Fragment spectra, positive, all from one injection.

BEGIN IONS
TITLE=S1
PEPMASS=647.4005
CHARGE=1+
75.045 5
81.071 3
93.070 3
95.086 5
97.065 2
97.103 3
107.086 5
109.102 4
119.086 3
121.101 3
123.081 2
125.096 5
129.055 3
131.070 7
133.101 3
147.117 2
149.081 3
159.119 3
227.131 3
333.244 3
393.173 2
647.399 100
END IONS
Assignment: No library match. Candidate ion formulas, none certain: C33H59O12+, score 0.65. The first would be C33H58O12 as [M+H]+. Under C33H59O12+: fragment formulas: 333.244 C21H33O3+, 149.081 C6H13O4+, 147.117 C11H15+, 133.101 C10H13+, 131.070 C6H11O3+, 129.055 C6H9O3+, 125.096 C8H13O+, 123.081 C8H11O+, 121.101 C9H13+, 119.086 C9H11+, 109.102 C8H13+, 107.086 C8H11+, 97.065 C6H9O+, 95.086 C7H11+, 93.070 C7H9+, 81.071 C6H9+, 75.045 C3H7O2+. Eluted at 5.2 min.

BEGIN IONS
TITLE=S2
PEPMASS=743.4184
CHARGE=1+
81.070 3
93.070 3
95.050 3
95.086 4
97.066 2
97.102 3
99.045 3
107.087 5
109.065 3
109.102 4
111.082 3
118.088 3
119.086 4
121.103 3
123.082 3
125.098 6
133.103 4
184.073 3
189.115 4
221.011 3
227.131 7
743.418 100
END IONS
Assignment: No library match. Formula: undetermined. By mass alone: 119.086 C9H11+, 109.102 C8H13+, 109.065 C7H9O+, 99.045 C5H7O2+, 97.102 C7H13+, 95.086 C7H11+, 95.050 C6H7O+, 93.070 C7H9+, 81.070 C6H9+. Eluted at 4.9 min.

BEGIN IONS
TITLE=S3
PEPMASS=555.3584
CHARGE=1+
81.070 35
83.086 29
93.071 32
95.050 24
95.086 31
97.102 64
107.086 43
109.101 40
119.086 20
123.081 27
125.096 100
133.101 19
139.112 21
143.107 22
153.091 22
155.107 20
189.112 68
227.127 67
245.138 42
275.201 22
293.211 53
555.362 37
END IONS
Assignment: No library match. Candidate ion formulas, none certain: C28H51N4O5S+, score 0.08. By mass alone: 133.101 C10H13+, 125.096 C8H13O+, 123.081 C8H11O+, 119.086 C9H11+, 109.101 C8H13+, 107.086 C8H11+, 97.102 C7H13+, 95.086 C7H11+, 95.050 C6H7O+, 83.086 C6H11+, 81.070 C6H9+. Eluted at 4.8 min.

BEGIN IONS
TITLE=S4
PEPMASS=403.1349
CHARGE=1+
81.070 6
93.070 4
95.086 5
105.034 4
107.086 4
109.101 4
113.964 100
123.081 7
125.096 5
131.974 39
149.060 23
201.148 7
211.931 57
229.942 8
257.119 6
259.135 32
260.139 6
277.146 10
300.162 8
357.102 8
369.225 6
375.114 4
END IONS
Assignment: Probably not a sample metabolite as such: iron adduct ion, FeC16H31N2O4S+. A better scan would help confirm this. Eluted at 5.0 min.

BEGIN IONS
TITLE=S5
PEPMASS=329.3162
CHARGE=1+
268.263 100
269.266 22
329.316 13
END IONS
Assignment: Likely N,N-dimethyl-3-(tetradecanoylamino)propan-1-amine oxide, CCCCCCCCCCCCCC(=O)NCCC[N+](C)(C)[O-] or a close isomer (C19H40N2O2, [M+H]+). Likely class: Fatty Acyls. Eluted at 5.0 min.
Peak formulas, by exact mass: 329.316: C19H41N2O2+ (precursor); 268.263: C17H34NO+
Structure candidates for C19H40N2O2 [M+H]+, most likely first: 72% N,N-dimethyl-3-(tetradecanoylamino)propan-1-amine oxide, CCCCCCCCCCCCCC(=O)NCCC[N+](C)(C)[O-]; 28% none of these

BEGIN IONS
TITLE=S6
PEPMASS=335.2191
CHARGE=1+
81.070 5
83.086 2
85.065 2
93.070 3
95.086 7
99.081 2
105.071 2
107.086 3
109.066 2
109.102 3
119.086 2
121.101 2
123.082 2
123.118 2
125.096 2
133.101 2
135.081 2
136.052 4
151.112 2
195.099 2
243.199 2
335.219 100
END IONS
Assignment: C18H32NaO4+; most likely C18H32O4 as [M+Na]+. No structure assigned. A better scan would help confirm this. Eluted at 4.8 min.
Peak formulas, by exact mass: 335.219: C18H32NaO4+ (precursor); 195.099: C9H16NaO3+; 151.112: C10H15O+; 136.052: C8H8O2+•; 135.081: C9H11O+; 133.101: C10H13+; 125.096: C8H13O+; 121.101: C9H13+; 119.086: C9H11+; 109.102: C8H13+; 107.086: C8H11+; 99.081: C6H11O+; 95.086: C7H11+; 93.070: C7H9+; 85.065: C5H9O+; 83.086: C6H11+; 81.070: C6H9+

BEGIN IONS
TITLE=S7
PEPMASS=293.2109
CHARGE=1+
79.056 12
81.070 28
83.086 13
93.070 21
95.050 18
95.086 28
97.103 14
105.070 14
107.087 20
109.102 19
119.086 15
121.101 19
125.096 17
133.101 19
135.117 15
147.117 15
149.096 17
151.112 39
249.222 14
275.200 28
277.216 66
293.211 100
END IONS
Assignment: Ion formula C18H29O3+; adduct and structure open. Likely class: Fatty Acyls. Eluted at 5.2 min.
Peak formulas, by exact mass: 293.211: C18H29O3+ (precursor); 275.200: C18H27O2+; 249.222: C17H29O+; 151.112: C10H15O+; 149.096: C10H13O+; 147.117: C11H15+; 135.117: C10H15+; 133.101: C10H13+; 125.096: C8H13O+; 121.101: C9H13+; 119.086: C9H11+; 109.102: C8H13+; 105.070: C8H9+; 95.086: C7H11+; 95.050: C6H7O+; 93.070: C7H9+; 83.086: C6H11+; 81.070: C6H9+

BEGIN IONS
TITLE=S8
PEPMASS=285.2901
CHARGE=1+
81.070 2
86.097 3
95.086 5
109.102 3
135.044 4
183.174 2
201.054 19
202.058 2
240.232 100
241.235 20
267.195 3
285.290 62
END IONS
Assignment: Likely N-[3-(Dimethylamino)propyl]dodecanamide, CCCCCCCCCCCC(=O)NCCCN(C)C or a close isomer (C17H36N2O, [M+H]+). Eluted at 4.7 min.
Peak formulas, by exact mass: 285.290: C17H37N2O+ (precursor); 240.232: C15H30NO+; 95.086: C7H11+
Structure candidates for C17H36N2O [M+H]+, most likely first: 79% N-[3-(Dimethylamino)propyl]dodecanamide, CCCCCCCCCCCC(=O)NCCCN(C)C; 21% none of these

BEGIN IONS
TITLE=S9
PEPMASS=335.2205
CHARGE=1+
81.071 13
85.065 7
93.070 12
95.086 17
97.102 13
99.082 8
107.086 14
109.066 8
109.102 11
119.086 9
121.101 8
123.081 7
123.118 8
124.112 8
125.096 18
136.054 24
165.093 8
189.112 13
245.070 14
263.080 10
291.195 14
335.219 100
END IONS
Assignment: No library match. Formula: undetermined. By mass alone: 125.096 C8H13O+, 124.112 C8H14N+, 123.081 C8H11O+, 121.101 C9H13+, 119.086 C9H11+, 109.102 C8H13+, 107.086 C8H11+, 97.102 C7H13+, 95.086 C7H11+, 93.070 C7H9+, 85.065 C5H9O+. Eluted at 4.7 min.

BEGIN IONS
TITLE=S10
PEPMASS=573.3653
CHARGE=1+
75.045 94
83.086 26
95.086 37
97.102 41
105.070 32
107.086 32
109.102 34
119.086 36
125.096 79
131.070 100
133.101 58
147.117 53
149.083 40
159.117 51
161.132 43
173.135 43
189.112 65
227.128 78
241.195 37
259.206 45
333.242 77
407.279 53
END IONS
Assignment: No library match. Candidate ion formulas, none certain: C30H53O10+, score 0.19; C31H49N4O6+, score 0.11. By mass alone: 161.132 C12H17+, 159.117 C12H15+, 147.117 C11H15+, 133.101 C10H13+, 131.070 C6H11O3+, 125.096 C8H13O+, 119.086 C9H11+, 109.102 C8H13+, 107.086 C8H11+, 105.070 C8H9+, 97.102 C7H13+, 95.086 C7H11+, 83.086 C6H11+, 75.045 C3H7O2+. Eluted at 5.0 min.

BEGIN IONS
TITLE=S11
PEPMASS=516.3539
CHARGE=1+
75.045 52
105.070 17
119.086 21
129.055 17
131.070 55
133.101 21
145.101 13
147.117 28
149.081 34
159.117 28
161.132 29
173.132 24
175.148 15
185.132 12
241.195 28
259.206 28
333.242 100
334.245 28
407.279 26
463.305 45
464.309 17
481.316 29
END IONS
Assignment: Best ion formula, uncertain: C27H50NO8+. This ion alone may not settle the call. Eluted at 5.1 min.
Peak formulas, by exact mass: 481.316: C27H45O7+; 463.305: C27H43O6+; 407.279: C24H39O5+; 259.206: C18H27O+; 241.195: C18H25+; 185.132: C14H17+; 175.148: C13H19+; 173.132: C13H17+; 161.132: C12H17+; 159.117: C12H15+; 149.081: C6H13O4+; 147.117: C11H15+; 145.101: C11H13+; 133.101: C10H13+; 131.070: C6H11O3+; 129.055: C6H9O3+; 119.086: C9H11+; 105.070: C8H9+; 75.045: C3H7O2+

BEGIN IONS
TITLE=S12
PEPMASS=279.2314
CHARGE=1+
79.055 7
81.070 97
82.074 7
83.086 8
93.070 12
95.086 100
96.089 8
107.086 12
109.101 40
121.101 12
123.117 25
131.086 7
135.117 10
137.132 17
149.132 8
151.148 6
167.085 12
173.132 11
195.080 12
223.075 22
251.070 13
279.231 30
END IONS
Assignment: Probably FA 18:3, C18H30O2, as [M+H]+. Eluted at 5.2 min.
Peak formulas, by exact mass: 279.231: C18H31O2+ (precursor); 151.148: C11H19+; 149.132: C11H17+; 137.132: C10H17+; 135.117: C10H15+; 131.086: C10H11+; 123.117: C9H15+; 121.101: C9H13+; 109.101: C8H13+; 107.086: C8H11+; 95.086: C7H11+; 93.070: C7H9+; 83.086: C6H11+; 81.070: C6H9+; 79.055: C6H7+

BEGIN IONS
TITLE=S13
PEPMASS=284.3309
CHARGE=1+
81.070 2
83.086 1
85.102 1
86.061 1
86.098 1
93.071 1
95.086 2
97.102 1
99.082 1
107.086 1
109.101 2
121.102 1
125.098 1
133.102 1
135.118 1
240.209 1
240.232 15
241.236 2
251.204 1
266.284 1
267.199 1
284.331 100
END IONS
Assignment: Best ion formula, uncertain: C19H42N+. A better scan would help confirm this. Eluted at 5.1 min.

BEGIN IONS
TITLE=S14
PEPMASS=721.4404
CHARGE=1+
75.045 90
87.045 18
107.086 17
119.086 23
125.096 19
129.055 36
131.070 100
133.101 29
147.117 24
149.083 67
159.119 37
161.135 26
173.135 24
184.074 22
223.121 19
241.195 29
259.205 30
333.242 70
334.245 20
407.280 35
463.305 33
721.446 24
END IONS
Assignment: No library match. Formula: undetermined. By mass alone: 147.117 C11H15+, 133.101 C10H13+, 131.070 C6H11O3+, 129.055 C6H9O3+, 125.096 C8H13O+, 119.086 C9H11+, 107.086 C8H11+, 75.045 C3H7O2+. Eluted at 4.8 min.

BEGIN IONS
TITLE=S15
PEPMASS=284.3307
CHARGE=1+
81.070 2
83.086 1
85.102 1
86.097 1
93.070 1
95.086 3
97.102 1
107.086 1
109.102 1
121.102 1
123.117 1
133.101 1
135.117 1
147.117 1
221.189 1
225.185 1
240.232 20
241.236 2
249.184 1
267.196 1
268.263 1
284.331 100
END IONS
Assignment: Best ion formula, uncertain: C19H42N+. A better scan would help confirm this. Eluted at 5.0 min.

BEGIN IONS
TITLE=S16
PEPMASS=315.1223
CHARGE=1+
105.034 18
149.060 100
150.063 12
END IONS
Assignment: Likely Diethylene glycol dibenzoate, O=C(OCCOCCOC(=O)c1ccccc1)c1ccccc1 or a close isomer (C18H18O5, [M+H]+). Eluted at 5.0 min.
Peak formulas, by exact mass: 149.060: C9H9O2+; 105.034: C7H5O+
Structure candidates for C18H18O5 [M+H]+, most likely first: 42% Diethylene glycol dibenzoate, O=C(OCCOCCOC(=O)c1ccccc1)c1ccccc1; 58% none of these

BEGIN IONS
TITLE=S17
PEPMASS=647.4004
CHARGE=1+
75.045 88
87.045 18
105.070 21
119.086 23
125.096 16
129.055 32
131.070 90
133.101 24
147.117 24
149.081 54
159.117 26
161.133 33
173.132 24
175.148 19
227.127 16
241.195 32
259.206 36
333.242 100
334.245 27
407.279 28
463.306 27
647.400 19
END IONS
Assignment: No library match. Candidate ion formulas, none certain: C33H59O12+, score 0.64. The first would be C33H58O12 as [M+H]+. Under C33H59O12+: fragment formulas: 407.279 C24H39O5+, 333.242 C21H33O3+, 259.206 C18H27O+, 241.195 C18H25+, 227.127 C12H19O4+, 175.148 C13H19+, 173.132 C13H17+, 161.133 C12H17+, 159.117 C12H15+, 149.081 C6H13O4+, 147.117 C11H15+, 133.101 C10H13+, 131.070 C6H11O3+, 129.055 C6H9O3+, 125.096 C8H13O+, 119.086 C9H11+, 105.070 C8H9+, 87.045 C4H7O2+, 75.045 C3H7O2+. Eluted at 5.0 min.

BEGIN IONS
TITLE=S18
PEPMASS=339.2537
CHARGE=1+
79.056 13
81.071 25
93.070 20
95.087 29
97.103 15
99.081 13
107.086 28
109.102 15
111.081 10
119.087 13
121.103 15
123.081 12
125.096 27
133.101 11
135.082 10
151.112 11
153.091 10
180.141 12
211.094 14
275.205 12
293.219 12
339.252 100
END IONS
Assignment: C20H35O4+; most likely C20H34O4 as [M+H]+. No structure assigned. Eluted at 4.7 min.

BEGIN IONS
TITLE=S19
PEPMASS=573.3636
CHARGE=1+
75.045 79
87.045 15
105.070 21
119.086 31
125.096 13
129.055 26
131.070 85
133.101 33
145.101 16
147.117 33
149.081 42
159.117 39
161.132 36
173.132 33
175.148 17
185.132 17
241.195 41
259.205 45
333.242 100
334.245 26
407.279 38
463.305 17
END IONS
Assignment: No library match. Candidate ion formulas, none certain: C30H53O10+, score 0.79. The first would be C30H52O10 as [M+H]+. Under C30H53O10+: main product ions: 463.305 C27H43O6+, 407.279 C24H39O5+, 333.242 C21H33O3+, 259.205 C18H27O+, 241.195 C18H25+, 185.132 C14H17+, 175.148 C13H19+, 173.132 C13H17+, 161.132 C12H17+, 159.117 C12H15+, 149.081 C6H13O4+, 147.117 C11H15+, 145.101 C11H13+, 133.101 C10H13+, 131.070 C6H11O3+, 129.055 C6H9O3+, 125.096 C8H13O+, 119.086 C9H11+, 105.070 C8H9+, 87.045 C4H7O2+, 75.045 C3H7O2+. Eluted at 5.0 min.

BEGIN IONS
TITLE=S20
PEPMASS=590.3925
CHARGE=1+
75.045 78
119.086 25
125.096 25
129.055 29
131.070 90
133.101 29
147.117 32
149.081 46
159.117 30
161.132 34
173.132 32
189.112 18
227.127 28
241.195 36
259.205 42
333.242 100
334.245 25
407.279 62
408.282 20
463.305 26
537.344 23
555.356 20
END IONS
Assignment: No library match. Formula: undetermined. Neutral losses: H2O + NH3 to 555.356. By mass alone: 173.132 C13H17+, 161.132 C12H17+, 159.117 C12H15+, 147.117 C11H15+, 133.101 C10H13+, 131.070 C6H11O3+, 129.055 C6H9O3+, 125.096 C8H13O+, 119.086 C9H11+, 75.045 C3H7O2+. Eluted at 5.0 min.

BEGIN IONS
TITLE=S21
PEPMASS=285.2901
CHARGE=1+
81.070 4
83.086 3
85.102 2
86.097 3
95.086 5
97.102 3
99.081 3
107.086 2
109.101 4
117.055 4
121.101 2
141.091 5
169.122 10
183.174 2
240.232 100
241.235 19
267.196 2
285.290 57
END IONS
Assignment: Likely N-[3-(Dimethylamino)propyl]dodecanamide, CCCCCCCCCCCC(=O)NCCCN(C)C or a close isomer (C17H36N2O, [M+H]+). Likely class: Fatty Acyls. Eluted at 4.8 min.
Peak formulas, by exact mass: 285.290: C17H37N2O+ (precursor); 240.232: C15H30NO+; 95.086: C7H11+
Structure candidates for C17H36N2O [M+H]+, most likely first: 86% N-[3-(Dimethylamino)propyl]dodecanamide, CCCCCCCCCCCC(=O)NCCCN(C)C; 14% none of these

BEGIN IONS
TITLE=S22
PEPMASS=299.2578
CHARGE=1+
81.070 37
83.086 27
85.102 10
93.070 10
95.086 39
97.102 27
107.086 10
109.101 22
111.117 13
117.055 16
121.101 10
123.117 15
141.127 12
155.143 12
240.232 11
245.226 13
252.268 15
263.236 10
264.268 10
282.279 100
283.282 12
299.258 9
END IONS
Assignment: Ion formula C18H35O3+; adduct and structure open. A better scan would help confirm this. Eluted at 5.1 min.
Peak formulas, by exact mass: 299.258: C18H35O3+ (precursor); 263.236: C18H31O+; 245.226: C18H29+; 155.143: C10H19O+; 141.127: C9H17O+; 123.117: C9H15+; 121.101: C9H13+; 117.055: C5H9O3+; 111.117: C8H15+; 109.101: C8H13+; 107.086: C8H11+; 97.102: C7H13+; 95.086: C7H11+; 93.070: C7H9+; 85.102: C6H13+; 83.086: C6H11+; 81.070: C6H9+

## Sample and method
Listed for the study as a whole: Homo sapiens, environmental samples
MS platform: Orbitrap (Q-Exactive)
Study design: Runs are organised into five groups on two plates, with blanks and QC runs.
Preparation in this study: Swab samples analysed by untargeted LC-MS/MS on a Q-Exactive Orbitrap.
Sample metadata: material: swab
